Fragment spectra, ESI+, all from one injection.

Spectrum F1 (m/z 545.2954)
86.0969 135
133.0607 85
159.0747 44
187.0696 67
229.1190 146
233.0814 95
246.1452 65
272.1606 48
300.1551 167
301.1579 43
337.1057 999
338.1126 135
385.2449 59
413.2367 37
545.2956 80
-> Tentative composition C23H41N6O9+. The call may need more than this one scan. Some main peaks are unassigned, so the spectrum may be mixed. Eluted at 134 s.

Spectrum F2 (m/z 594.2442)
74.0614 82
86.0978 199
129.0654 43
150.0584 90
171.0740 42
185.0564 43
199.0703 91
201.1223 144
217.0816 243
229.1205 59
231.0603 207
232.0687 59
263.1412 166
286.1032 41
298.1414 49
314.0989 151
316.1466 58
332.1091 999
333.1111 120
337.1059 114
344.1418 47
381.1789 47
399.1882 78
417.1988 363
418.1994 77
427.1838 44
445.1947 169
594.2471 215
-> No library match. No confident formula. Fragments with one fitting formula: 86.0978 C5H12N+, 74.0614 C3H8NO+. Often a marker: 86.0978 (leucine or isoleucine immonium); isomers are possible. Eluted at 159 s.

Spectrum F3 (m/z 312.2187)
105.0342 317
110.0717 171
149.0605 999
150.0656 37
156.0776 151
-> The ion is C17H30NO4+. This scan alone may not settle the call. (p = 0.96). Eluted at 260 s.
Peaks:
- m/z 105.0342 C7H5O+
- m/z 149.0605 C9H9O2+

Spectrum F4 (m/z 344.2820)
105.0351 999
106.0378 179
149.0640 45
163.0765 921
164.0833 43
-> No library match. Ranked ion formulas (unconfirmed): C19H38NO4+ (77% of fragment height). Eluted at 425 s.

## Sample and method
Organism: Homo sapiens
Acquired on: maXis
Preparation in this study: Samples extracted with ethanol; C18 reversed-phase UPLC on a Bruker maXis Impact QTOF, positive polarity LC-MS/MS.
Method: C18 RP-UPLC maXis Impact positive mode
Material: feces
Clinical group: healthy late preterm infant
Repository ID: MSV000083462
